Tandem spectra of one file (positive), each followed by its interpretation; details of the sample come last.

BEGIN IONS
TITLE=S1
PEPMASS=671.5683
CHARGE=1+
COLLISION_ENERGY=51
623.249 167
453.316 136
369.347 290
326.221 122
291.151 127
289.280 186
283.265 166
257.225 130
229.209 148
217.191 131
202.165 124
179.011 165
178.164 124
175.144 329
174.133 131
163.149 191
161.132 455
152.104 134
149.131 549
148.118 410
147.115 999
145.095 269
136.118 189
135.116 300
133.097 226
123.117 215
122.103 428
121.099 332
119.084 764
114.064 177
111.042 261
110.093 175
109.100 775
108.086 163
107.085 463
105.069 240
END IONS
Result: Likely the lipid CE 18:2 (C45H76O2, [M+Na]+). Another ion of the same compound would help confirm this. RT = 2.8 min.
Fragment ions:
- 369.347 = C27H45+
- 326.221 = C22H30O2+•
- 149.131 = C11H17+
- 147.115 = C11H15+
- 135.116 = C10H15+
- 121.099 = C9H13+
- 119.084 = C9H11+
- 111.042 = C6H7O2+
- 109.100 = C8H13+
- 107.085 = C8H11+
- 105.069 = C8H9+

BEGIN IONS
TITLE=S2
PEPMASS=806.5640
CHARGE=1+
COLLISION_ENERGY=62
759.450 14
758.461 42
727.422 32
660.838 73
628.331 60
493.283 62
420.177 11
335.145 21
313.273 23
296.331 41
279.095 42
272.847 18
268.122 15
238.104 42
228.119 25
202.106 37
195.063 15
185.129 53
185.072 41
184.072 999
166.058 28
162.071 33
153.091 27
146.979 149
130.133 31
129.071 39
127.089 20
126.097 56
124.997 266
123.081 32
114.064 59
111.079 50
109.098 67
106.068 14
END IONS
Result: Likely formula C46H80NO8P ([M+H]+, ion C46H81NO8P+). This scan alone may not settle the call. RT = 2.8 min.
Fragment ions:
- 279.095 = C11H20O6P+
- 238.104 = C12H16NO4+
- 184.072 = C5H15NO4P+
- 111.079 = C7H11O+

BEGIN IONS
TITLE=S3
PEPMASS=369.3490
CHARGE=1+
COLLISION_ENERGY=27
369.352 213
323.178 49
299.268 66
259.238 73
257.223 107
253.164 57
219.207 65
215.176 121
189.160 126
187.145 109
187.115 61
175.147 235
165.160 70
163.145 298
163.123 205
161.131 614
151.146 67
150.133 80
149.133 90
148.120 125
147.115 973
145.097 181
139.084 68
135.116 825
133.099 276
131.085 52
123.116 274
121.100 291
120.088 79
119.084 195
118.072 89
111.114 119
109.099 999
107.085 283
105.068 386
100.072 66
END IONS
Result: [M+H-H2O]+ of C27H46O; a weak lead is Cholesterol, CC(C)CCCC(C)C1CCC2C3CC=C4CC(O)CCC4(C)C3CCC12C or something close to it. RT = 2.9 min.
Fragment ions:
- 369.352 = C27H45+ precursor
- 257.223 = C19H29+
- 219.207 = C16H27+
- 175.147 = C13H19+
- 161.131 = C12H17+
- 151.146 = C11H19+
- 147.115 = C11H15+
- 135.116 = C10H15+
- 133.099 = C10H13+
- 131.085 = C10H11+
- 123.116 = C9H15+
- 121.100 = C9H13+
- 119.084 = C9H11+
- 109.099 = C8H13+
- 107.085 = C8H11+
- 105.068 = C8H9+
Possible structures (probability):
- 6% CC(C)CCCC(C)C1CCC2C3C=CC4=CCCCC4(C)C3CCC12C as [M+H]+
- 5% Cholesterol, CC(C)CCCC(C)C1CCC2C3CC=C4CC(O)CCC4(C)C3CCC12C as [M+H-H2O]+
- 4% CC(C)CCCC(C)C1CC2C3CC=C4CC(O)CCC4(C)C3CCC2(C)C1 as [M+H-H2O]+
- 85% something else

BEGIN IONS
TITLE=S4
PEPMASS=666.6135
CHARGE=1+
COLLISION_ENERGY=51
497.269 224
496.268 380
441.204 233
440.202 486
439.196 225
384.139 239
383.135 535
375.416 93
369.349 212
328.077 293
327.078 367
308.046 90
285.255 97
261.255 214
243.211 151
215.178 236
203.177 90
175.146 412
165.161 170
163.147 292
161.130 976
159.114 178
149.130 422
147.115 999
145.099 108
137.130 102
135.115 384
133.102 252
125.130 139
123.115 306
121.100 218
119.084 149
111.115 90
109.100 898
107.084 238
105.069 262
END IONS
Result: Likely formula C45H76O2 ([M+NH4]+, ion C45H80NO2+). RT = 2.9 min.
Fragment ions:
- 285.255 = C21H33+
- 261.255 = C19H33+
- 203.177 = C15H23+
- 175.146 = C13H19+
- 165.161 = C12H21+
- 161.130 = C12H17+
- 149.130 = C11H17+
- 147.115 = C11H15+
- 145.099 = C11H13+
- 137.130 = C10H17+
- 135.115 = C10H15+
- 123.115 = C9H15+
- 121.100 = C9H13+
- 119.084 = C9H11+
- 111.115 = C8H15+
- 109.100 = C8H13+
- 107.084 = C8H11+
- 105.069 = C8H9+

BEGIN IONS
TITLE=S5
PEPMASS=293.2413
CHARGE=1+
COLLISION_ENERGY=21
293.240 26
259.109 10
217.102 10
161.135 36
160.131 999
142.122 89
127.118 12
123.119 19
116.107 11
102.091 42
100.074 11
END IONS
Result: Tentatively Edetol, CC(O)CN(CCN(CC(C)O)CC(C)O)CC(C)O (C14H32N2O4, [M+H]+). RT = 2.9 min.
Fragment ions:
- 293.240 = C14H33N2O4+ precursor
- 160.131 = C8H18NO2+
- 142.122 = C8H16NO+
- 102.091 = C5H12NO+
Possible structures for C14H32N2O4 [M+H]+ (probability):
- 53% Edetol, CC(O)CN(CCN(CC(C)O)CC(C)O)CC(C)O
- 47% something else

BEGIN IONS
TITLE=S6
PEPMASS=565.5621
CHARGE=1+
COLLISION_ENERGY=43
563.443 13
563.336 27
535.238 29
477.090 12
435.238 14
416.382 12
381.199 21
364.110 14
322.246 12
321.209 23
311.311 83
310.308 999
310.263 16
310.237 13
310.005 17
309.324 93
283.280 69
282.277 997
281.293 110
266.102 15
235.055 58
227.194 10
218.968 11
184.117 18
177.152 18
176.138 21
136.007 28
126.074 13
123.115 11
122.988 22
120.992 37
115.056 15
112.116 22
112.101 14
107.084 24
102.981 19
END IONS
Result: [M+H]+ of C36H72N2O2; probably N-[2-(hexadecanoylamino)ethyl]octadecanamide, CCCCCCCCCCCCCCCCCC(=O)NCCNC(=O)CCCCCCCCCCCCCCC or a near isomer. RT = 3.0 min.
Fragment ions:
- 310.308 = C20H40NO+
- 309.324 = C20H41N2+
- 282.277 = C18H36NO+
Possible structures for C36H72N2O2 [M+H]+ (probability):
- 71% N-[2-(hexadecanoylamino)ethyl]octadecanamide, CCCCCCCCCCCCCCCCCC(=O)NCCNC(=O)CCCCCCCCCCCCCCC
- 29% something else

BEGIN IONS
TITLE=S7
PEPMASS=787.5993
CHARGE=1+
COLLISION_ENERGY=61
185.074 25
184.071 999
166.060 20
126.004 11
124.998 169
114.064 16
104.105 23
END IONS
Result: The ion is C44H85NO8P+. Class: Glycerophospholipids. The selected precursor is its M+1 isotope peak. RT = 3.0 min

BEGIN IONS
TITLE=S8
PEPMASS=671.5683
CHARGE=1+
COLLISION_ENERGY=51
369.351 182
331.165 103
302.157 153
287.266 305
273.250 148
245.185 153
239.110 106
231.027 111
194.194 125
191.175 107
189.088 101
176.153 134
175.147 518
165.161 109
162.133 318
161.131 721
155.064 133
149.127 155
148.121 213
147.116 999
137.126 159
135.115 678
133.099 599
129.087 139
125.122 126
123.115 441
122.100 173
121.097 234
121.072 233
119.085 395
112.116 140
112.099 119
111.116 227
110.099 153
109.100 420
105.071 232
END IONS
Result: Tentatively the lipid CE 18:2 (C45H76O2, [M+Na]+). Another ion of the same compound would help confirm this. RT = 3.0 min.
Fragment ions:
- 245.185 = C15H26NaO+
- 189.088 = C12H13O2+
- 175.147 = C13H19+
- 161.131 = C12H17+
- 147.116 = C11H15+
- 135.115 = C10H15+
- 133.099 = C10H13+
- 123.115 = C9H15+
- 111.116 = C8H15+
- 109.100 = C8H13+

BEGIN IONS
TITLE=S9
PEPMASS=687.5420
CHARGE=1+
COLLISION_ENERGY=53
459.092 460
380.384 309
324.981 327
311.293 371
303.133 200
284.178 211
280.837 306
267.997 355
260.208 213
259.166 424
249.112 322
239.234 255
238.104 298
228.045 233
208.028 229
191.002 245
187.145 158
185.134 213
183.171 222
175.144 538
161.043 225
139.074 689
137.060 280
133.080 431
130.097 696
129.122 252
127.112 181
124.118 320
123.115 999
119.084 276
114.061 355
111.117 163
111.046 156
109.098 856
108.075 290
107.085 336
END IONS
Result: Ion formula probably C45H76KO2+. Another ion of the same compound would help confirm this. Much of the strong signal is not assigned to this ion. RT = 3.0 min

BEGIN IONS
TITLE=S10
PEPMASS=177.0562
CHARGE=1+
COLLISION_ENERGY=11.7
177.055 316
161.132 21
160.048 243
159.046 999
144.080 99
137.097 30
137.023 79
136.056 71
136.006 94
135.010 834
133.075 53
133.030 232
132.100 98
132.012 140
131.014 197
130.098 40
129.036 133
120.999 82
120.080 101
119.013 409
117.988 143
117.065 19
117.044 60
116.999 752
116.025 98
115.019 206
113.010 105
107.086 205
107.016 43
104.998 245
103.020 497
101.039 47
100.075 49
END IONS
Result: Reads as aluminium adduct ion (AlC5H12NO4+). RT = 3.0 min

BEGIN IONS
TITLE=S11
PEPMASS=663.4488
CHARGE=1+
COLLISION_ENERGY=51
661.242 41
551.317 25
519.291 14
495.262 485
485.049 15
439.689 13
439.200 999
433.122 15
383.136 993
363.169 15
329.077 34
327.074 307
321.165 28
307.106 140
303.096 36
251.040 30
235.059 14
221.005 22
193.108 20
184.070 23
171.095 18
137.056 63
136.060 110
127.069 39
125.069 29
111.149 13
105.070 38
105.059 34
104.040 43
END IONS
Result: The ion is C42H64O4P+. RT = 3.1 min

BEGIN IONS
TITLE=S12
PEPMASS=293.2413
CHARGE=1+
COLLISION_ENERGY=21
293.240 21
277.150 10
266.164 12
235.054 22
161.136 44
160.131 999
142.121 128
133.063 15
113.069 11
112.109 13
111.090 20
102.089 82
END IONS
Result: Tentatively Edetol, CC(O)CN(CCN(CC(C)O)CC(C)O)CC(C)O (C14H32N2O4, [M+H]+). RT = 3.1 min.
Fragment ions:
- 293.240 = C14H33N2O4+ precursor
- 160.131 = C8H18NO2+
- 142.121 = C8H16NO+
Possible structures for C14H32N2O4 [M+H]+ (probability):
- 53% Edetol, CC(O)CN(CCN(CC(C)O)CC(C)O)CC(C)O
- 47% something else

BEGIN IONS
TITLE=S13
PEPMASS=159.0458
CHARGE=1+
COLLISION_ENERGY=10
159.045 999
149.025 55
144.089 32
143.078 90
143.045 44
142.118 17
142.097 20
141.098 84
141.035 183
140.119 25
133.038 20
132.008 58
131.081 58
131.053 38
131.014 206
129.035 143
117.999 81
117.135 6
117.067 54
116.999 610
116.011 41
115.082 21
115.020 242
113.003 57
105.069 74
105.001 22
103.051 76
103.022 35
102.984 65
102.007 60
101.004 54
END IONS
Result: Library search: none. Formula: undetermined. Precursor loses H2O to 141.035, C2H4 to 131.014, CH2O to 129.035, C3H6 to 116.999. RT = 3.1 min

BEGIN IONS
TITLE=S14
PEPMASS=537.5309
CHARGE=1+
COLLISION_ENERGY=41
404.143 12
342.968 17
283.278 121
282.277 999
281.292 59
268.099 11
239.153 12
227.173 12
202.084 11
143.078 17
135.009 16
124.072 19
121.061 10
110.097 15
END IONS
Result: [M+H]+ of C34H68N2O2; a weak lead is N-[2-(hexadecanoylamino)ethyl]hexadecanamide, CCCCCCCCCCCCCCCC(=O)NCCNC(=O)CCCCCCCCCCCCCCC or something close to it. RT = 3.2 min.
Fragment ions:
- 282.277 = C18H36NO+
- 281.292 = C18H37N2+
Possible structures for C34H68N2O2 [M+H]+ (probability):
- 65% N-[2-(hexadecanoylamino)ethyl]hexadecanamide, CCCCCCCCCCCCCCCC(=O)NCCNC(=O)CCCCCCCCCCCCCCC
- 35% something else

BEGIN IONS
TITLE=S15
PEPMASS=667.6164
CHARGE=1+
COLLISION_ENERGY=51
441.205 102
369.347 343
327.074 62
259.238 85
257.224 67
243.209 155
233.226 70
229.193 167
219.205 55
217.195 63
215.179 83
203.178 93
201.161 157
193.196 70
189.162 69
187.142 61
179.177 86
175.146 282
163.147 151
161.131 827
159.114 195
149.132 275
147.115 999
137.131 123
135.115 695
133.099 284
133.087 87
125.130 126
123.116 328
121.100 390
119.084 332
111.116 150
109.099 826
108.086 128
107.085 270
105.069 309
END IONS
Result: Likely the lipid CE 18:2 (C45H76O2, [M+NH4]+). The selected precursor is its M+1 isotope peak. RT = 3.2 min

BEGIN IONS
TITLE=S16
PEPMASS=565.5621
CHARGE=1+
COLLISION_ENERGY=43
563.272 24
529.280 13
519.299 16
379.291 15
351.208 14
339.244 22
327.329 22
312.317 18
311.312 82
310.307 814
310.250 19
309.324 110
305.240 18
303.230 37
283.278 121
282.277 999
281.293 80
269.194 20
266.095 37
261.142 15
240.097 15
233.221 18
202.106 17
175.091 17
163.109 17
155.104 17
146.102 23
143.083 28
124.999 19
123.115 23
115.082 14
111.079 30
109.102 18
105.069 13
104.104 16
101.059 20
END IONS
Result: The ion is C36H73N2O2+. RT = 3.2 min

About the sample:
Organism or sample type: Homo sapiens
Acquired on: Agilent 6550 QTOF
Method: HILIC positive mode
Material: follicular fluid
Clinical group: unexplained infertility
Sample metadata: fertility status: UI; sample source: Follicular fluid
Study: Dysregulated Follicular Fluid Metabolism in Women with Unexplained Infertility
